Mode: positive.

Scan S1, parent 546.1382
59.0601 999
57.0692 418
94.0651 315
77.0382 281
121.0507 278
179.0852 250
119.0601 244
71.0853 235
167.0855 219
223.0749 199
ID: By mass alone: 119.0601 C7H7N2+, 94.0651 C6H8N+, 77.0382 C6H5+, 71.0853 C5H11+, 59.0601 C2H7N2+. RT = 19.6 min

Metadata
Organism listed for the study: Water
Preparation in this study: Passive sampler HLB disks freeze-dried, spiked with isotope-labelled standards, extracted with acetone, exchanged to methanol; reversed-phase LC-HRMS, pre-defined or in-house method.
Material: drinking water passive sampler extract
Method: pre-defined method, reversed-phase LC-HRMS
